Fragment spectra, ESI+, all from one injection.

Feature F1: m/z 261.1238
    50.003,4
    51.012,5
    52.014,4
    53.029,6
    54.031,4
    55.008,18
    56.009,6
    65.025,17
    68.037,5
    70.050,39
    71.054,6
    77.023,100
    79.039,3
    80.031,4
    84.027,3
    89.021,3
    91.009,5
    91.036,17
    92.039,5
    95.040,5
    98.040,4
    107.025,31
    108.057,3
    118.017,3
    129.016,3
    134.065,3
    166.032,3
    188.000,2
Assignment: [M+H]+ of C14H16N2O3; a weak lead is cyclo(tyrosyl-prolyl), O=C1NC(Cc2ccc(O)cc2)C(=O)N2CCCC12 or something close to it. Class: Carboxylic acids and derivatives. A better scan would help confirm this. Estimated probability 0.67. Eluted at 58 s.
Annotated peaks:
m/z 50.003 C3N+
m/z 77.023 C2H5O3+
Candidates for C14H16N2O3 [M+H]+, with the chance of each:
cyclo(tyrosyl-prolyl), O=C1NC(Cc2ccc(O)cc2)C(=O)N2CCCC12, p=0.67
none of these, p=0.33

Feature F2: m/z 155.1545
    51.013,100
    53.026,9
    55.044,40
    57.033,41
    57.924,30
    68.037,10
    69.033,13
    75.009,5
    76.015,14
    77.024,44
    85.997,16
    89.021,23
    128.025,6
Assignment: Best ion formula, uncertain: C9H19N2+. A better scan would help confirm this. Much of the strong signal is not assigned to this ion. Eluted at 58 s.

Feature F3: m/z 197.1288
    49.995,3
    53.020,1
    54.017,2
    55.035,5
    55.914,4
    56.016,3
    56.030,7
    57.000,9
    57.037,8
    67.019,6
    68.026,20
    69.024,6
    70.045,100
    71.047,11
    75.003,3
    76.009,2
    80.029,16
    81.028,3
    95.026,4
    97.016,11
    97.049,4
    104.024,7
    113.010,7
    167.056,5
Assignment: Best ion formula, uncertain: C10H17N2O2+. A better scan would help confirm this. Much of the strong signal is not assigned to this ion. Eluted at 58 s.

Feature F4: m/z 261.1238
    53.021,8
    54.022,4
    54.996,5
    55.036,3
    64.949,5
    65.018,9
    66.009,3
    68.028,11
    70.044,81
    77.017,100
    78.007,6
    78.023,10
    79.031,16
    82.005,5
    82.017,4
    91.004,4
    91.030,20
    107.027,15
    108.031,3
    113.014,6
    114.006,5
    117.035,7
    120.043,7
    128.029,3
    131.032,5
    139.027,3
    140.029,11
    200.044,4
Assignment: Best ion formula, uncertain: C14H17N2O3+. A better scan would help confirm this. Much of the strong signal is not assigned to this ion. Eluted at 58 s.

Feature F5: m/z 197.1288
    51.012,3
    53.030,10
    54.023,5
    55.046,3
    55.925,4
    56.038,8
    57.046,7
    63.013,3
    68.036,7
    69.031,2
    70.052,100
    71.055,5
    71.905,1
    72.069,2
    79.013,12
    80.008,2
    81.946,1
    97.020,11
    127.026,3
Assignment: Best ion formula, uncertain: C10H17N2O2+. Class: Carboxylic acids and derivatives. A better scan would help confirm this. Estimated probability 0.85. Eluted at 59 s.
Annotated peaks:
m/z 57.046 C2H5N2+
Candidates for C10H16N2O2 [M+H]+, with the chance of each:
2-(pyrrolidine-1-carbonyl)pyrrolidine-1-carbaldehyde, O=CN1CCCC1C(=O)N1CCCC1, p=0.13
none of these, p=0.87

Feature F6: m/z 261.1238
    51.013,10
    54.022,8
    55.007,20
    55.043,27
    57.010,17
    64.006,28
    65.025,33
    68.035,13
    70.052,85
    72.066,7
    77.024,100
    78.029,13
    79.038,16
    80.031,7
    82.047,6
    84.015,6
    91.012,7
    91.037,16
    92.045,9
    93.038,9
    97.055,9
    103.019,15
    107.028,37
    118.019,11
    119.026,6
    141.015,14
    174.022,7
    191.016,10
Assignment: C14H17N2O3+; most likely C14H16N2O3 as [M+H]+. No structure assigned. A better scan would help confirm this. Estimated probability 0.79. Eluted at 59 s.
Annotated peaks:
m/z 65.025 CH5O3+
m/z 77.024 C2H5O3+
m/z 79.038 C2H7O3+

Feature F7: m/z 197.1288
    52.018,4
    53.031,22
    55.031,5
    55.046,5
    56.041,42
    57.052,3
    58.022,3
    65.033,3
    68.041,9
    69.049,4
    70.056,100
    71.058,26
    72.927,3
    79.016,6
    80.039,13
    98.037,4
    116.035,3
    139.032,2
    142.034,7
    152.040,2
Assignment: Best ion formula, uncertain: C10H17N2O2+. A better scan would help confirm this. Much of the strong signal is not assigned to this ion. Eluted at 59 s.

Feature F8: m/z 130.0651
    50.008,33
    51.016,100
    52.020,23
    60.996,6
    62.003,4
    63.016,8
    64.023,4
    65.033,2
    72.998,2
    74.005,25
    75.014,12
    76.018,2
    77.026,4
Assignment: Best ion formula, uncertain: C9H8N+. Much of the strong signal is not assigned to this ion. Eluted at 59 s.

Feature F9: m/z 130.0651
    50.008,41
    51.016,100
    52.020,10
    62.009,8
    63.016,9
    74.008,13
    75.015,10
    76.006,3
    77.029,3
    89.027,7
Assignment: Best ion formula, uncertain: C9H8N+. Much of the strong signal is not assigned to this ion. Eluted at 60 s.

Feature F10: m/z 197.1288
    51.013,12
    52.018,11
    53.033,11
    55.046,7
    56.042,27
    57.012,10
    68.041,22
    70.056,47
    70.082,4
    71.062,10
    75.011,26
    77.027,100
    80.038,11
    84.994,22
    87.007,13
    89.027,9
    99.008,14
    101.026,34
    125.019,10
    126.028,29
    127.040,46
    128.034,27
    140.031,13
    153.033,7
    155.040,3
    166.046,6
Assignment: Best ion formula, uncertain: C10H17N2O2+. A better scan would help confirm this. Much of the strong signal is not assigned to this ion. Eluted at 61 s.

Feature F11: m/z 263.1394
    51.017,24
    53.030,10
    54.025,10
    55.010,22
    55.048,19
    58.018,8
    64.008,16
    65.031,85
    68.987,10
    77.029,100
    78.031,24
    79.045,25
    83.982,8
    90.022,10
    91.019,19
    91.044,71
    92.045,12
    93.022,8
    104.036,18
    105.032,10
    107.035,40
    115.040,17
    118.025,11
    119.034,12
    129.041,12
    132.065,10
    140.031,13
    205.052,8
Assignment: Composition C14H19N2O3+; not identified further. A better scan would help confirm this. Much of the strong signal is not assigned to this ion. Eluted at 61 s.

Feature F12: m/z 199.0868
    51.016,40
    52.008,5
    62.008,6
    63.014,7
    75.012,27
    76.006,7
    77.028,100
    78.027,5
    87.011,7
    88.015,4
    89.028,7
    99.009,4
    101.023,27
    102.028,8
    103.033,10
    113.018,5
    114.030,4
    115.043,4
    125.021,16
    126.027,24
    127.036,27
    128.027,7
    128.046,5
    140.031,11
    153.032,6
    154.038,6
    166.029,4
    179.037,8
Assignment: Composition C12H11N2O+; not identified further. A better scan would help confirm this. Much of the strong signal is not assigned to this ion. Eluted at 62 s.

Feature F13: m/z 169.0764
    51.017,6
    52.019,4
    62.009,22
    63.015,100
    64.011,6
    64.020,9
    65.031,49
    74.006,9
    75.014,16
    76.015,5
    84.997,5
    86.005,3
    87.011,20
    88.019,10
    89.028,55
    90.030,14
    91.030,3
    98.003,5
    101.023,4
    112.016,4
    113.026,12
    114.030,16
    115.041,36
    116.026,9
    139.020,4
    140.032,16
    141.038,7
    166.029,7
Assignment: Composition C11H9N2+; not identified further. A better scan would help confirm this. Much of the strong signal is not assigned to this ion. Eluted at 62 s.

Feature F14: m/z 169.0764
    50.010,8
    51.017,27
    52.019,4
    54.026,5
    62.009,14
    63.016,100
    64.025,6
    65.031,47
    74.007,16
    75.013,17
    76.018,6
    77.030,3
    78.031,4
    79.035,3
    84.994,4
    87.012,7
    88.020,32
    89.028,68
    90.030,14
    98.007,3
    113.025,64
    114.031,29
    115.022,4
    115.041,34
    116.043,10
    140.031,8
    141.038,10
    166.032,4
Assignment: Composition C11H9N2+; not identified further. A better scan would help confirm this. Much of the strong signal is not assigned to this ion. Eluted at 62 s.

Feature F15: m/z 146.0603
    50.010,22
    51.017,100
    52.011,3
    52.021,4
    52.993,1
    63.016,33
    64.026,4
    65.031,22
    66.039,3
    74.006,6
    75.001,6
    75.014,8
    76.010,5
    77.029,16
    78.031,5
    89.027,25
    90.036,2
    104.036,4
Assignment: Composition C9H8NO+; not identified further. Much of the strong signal is not assigned to this ion. Eluted at 62 s.

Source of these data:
Sample origin: Antarctic bacteria
Instrument: Agilent QTOF
Study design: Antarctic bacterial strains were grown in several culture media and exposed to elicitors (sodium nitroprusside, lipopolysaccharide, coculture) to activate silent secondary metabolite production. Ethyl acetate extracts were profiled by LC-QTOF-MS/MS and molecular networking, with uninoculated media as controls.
Treatment: lipopolysaccharide (LPS)
Medium: M2
Title: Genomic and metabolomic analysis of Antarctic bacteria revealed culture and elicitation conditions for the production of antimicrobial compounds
